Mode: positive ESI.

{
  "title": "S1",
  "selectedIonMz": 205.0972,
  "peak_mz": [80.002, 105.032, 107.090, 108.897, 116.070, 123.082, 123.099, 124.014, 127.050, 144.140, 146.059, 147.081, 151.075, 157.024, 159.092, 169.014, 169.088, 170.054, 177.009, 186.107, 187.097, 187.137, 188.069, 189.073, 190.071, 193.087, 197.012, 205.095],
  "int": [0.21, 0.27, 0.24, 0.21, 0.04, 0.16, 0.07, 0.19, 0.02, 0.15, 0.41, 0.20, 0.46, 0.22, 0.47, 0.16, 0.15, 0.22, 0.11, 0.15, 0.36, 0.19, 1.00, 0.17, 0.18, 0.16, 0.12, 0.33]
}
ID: Ion C11H13N2O2+, likely [M+H]+ of C11H12N2O2; structure open. Retention time: 81 s.

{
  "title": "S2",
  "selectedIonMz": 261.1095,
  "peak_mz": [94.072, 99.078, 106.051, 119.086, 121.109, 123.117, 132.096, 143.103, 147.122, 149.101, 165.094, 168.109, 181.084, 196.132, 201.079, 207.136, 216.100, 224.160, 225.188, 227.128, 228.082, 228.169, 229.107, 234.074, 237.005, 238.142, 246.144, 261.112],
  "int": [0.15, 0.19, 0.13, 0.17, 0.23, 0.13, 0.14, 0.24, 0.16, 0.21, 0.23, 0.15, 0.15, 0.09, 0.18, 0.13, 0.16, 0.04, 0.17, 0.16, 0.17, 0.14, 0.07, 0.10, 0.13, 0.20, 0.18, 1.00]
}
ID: Low-mass fragments fit 123.117 C9H15+, 119.086 C9H11+. Formula: undetermined. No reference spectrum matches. Retention time: 61 s.

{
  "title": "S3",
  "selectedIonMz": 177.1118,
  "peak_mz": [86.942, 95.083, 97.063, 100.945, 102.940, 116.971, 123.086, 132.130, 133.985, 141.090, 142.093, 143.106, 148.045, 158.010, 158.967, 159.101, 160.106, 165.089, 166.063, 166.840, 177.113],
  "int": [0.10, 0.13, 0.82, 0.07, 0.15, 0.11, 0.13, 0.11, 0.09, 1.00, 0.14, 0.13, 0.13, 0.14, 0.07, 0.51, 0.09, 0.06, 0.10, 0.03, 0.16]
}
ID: The ion is C8H17O4+. This scan alone may not settle the call. Much of the strong signal is not assigned to this ion. Retention time: 64 s.

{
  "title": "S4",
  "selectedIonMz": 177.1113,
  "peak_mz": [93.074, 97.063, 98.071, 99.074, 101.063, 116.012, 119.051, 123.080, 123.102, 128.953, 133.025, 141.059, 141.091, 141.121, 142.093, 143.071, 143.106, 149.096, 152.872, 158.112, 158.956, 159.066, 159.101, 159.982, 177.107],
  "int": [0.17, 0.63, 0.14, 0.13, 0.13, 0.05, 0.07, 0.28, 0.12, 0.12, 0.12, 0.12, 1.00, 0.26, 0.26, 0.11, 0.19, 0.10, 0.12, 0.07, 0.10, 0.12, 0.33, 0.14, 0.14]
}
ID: The ion is C8H17O4+. This scan alone may not settle the call. Retention time: 62 s.

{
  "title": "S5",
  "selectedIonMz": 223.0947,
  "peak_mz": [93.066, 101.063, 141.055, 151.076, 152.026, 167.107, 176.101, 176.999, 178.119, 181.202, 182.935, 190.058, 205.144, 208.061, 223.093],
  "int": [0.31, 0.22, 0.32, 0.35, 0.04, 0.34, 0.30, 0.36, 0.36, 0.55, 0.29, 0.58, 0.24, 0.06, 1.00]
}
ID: Tentative composition C10H16NaO4+. This ion alone may not settle the call. Retention time: 61 s.

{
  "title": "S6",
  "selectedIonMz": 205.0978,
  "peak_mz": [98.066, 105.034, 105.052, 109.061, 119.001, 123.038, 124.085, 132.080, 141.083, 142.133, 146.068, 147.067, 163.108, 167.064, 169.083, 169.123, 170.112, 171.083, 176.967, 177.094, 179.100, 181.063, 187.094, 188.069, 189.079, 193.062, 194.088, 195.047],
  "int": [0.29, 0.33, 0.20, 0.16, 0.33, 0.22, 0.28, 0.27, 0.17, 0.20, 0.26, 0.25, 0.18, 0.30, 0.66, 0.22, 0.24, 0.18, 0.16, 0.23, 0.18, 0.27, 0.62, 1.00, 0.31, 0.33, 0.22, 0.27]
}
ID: The ion is C11H13N2O2+. Much of the strong signal is not assigned to this ion. Retention time: 79 s.

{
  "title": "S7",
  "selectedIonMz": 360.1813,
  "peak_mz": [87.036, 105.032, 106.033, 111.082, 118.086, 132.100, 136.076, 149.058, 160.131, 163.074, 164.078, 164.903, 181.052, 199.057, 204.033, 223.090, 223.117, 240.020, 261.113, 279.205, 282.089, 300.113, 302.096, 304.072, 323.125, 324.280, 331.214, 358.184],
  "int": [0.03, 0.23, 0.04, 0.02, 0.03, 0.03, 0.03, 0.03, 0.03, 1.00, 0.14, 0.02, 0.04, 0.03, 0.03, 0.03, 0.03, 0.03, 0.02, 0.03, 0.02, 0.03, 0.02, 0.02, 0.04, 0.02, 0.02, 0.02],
  "ann": ["", "C7H5O+", "", "", "", "", "", "", "", "C10H11O2+", "", "", "", "", "", "", "", "", "", "", "", "", "", "", "", "", "", ""]
}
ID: The ion is C20H26NO5+. This scan alone may not settle the call. Confidence 0.95. Retention time: 86 s.

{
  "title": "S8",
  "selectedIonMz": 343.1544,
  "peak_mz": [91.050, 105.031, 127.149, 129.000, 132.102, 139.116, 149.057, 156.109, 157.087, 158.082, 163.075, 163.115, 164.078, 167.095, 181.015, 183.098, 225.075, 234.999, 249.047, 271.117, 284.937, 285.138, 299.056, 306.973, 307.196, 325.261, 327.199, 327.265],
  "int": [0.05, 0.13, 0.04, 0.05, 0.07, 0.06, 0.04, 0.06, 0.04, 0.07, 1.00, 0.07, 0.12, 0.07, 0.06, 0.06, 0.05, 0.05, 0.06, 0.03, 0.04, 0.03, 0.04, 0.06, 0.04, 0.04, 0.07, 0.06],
  "ann": ["", "", "", "", "", "", "", "", "", "", "C10H11O2+", "", "", "", "", "", "C11H13O5+", "", "", "", "", "", "", "", "", "", "", ""]
}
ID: [M+H]+ of C20H22O5; probably Di(propylene glycol) dibenzoate, CC(COCC(C)OC(=O)c1ccccc1)OC(=O)c1ccccc1 or a near isomer. Confidence 0.75. Retention time: 48 s.
Chance of each structure for C20H22O5 [M+H]+: Di(propylene glycol) dibenzoate, CC(COCC(C)OC(=O)c1ccccc1)OC(=O)c1ccccc1 (43%); 2-(2-benzoyloxypropoxy)propyl benzoate, CC(COC(=O)c1ccccc1)OCC(C)OC(=O)c1ccccc1 (3%); something else (54%)

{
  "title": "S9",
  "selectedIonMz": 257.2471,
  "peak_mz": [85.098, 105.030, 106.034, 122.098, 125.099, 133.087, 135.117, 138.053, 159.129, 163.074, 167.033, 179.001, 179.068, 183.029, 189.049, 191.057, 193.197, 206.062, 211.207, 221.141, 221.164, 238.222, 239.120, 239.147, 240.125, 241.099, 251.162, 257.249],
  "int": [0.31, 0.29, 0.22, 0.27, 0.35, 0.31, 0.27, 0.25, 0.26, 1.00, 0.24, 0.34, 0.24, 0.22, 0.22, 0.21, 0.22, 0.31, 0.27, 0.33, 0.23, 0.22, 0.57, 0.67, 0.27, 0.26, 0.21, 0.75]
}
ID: Formula: undetermined. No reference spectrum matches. Retention time: 63 s.

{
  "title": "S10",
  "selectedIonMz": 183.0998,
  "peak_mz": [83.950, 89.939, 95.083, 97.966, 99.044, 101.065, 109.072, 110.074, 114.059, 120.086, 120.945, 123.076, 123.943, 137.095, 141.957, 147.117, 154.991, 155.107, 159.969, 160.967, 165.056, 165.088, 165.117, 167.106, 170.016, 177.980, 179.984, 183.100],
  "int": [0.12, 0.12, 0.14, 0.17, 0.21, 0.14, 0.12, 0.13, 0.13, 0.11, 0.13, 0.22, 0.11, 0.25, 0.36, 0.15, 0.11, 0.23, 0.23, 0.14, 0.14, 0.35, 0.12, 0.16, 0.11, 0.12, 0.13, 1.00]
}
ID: Precursor loses H2O to 165.088, CH2O2 to 137.095. Formula: undetermined. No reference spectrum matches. Retention time: 55 s.

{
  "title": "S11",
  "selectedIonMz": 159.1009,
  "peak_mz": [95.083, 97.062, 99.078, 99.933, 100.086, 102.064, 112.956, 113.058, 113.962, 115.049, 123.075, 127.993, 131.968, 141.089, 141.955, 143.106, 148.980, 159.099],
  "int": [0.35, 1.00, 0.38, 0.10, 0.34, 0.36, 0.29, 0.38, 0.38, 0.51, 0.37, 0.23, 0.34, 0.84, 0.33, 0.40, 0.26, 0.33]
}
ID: Tentative composition C8H15O3+. This scan alone may not settle the call. Much of the strong signal is not assigned to this ion. Retention time: 90 s.

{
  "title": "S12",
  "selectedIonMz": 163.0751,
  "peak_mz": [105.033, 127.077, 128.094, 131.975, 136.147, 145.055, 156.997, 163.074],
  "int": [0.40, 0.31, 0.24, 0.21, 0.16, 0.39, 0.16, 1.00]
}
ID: Tentative composition C10H11O2+. May be an in-source fragment. Retention time: 48 s.

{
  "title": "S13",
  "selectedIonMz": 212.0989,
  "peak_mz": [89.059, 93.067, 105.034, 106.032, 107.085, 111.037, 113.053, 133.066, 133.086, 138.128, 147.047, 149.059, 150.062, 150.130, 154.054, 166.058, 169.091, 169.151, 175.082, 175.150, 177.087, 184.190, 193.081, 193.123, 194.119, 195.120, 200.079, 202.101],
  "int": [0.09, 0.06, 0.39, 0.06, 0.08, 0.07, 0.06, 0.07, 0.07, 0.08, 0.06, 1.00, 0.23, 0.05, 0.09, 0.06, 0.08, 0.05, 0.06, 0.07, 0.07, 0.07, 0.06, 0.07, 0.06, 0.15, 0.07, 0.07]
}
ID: Low-mass fragments fit 133.086 C6H13O3+, 89.059 C4H9O2+. Formula: undetermined. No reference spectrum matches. Retention time: 65 s.

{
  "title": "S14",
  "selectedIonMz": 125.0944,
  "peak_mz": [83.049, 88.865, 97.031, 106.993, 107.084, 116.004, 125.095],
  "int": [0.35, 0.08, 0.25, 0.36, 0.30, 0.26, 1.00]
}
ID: Precursor loses H2O to 107.084. Low-mass fragments fit 83.049 C5H7O+. Formula: undetermined. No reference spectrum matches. Retention time: 72 s.

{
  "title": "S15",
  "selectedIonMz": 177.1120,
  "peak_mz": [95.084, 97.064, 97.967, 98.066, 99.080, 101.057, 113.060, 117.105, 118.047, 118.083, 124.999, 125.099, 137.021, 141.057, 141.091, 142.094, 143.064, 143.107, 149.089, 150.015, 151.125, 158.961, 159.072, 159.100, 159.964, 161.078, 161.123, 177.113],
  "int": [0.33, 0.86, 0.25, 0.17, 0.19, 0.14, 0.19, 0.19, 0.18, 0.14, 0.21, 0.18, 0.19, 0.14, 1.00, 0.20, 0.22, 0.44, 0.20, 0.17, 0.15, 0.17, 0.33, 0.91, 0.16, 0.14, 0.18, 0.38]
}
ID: The ion is C8H17O4+. Retention time: 58 s.

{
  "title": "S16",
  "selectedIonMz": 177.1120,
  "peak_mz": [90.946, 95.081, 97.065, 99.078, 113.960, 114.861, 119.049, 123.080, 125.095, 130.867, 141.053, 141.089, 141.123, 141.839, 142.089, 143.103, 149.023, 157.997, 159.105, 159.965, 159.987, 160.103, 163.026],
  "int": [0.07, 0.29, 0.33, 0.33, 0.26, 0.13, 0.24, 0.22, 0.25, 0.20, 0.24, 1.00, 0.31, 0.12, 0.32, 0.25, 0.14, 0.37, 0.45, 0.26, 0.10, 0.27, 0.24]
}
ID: Tentative composition C8H17O4+. Much of the strong signal is not assigned to this ion. Retention time: 54 s.

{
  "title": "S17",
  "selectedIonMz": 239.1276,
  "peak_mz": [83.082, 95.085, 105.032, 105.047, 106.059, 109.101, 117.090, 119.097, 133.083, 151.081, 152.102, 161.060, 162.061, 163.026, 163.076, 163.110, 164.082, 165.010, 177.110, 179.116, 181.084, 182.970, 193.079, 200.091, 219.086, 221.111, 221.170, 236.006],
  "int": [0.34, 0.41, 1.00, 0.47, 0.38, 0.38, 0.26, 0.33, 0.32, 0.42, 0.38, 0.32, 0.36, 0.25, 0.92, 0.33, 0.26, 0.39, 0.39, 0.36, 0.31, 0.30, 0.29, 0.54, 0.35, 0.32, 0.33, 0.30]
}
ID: The ion is C13H19O4+. This scan alone may not settle the call. Much of the strong signal is not assigned to this ion. Retention time: 90 s.

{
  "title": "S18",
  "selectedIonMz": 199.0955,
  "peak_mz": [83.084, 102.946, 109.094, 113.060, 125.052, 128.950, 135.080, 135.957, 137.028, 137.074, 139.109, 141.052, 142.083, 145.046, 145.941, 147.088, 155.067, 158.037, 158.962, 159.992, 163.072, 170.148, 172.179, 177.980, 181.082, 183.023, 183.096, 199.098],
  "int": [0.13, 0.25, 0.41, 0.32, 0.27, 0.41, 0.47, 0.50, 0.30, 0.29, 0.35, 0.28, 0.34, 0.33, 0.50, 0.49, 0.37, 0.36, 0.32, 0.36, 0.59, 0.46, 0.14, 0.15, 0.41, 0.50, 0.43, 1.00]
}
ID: Low-mass fragments fit 113.060 C6H9O2+. Formula: undetermined. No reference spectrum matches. Retention time: 54 s.

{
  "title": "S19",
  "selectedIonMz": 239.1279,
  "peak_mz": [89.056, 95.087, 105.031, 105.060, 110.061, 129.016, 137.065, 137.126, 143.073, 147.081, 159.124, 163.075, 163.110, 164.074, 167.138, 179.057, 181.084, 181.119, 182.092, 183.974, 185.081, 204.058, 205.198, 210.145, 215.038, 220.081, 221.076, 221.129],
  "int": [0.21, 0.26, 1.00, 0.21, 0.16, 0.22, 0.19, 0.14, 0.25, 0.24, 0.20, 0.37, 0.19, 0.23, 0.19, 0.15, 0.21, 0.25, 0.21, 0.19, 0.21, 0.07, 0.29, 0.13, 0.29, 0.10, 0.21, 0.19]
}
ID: Tentative composition C13H19O4+. This scan alone may not settle the call. Much of the strong signal is not assigned to this ion. Retention time: 77 s.

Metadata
Species: Homo sapiens
Instrument: maXis
Preparation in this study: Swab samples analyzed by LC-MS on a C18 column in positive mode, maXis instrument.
Material: skin swab, eye
Method: C18 column, positive mode, maXis
Data set: Surferbiome London
Repository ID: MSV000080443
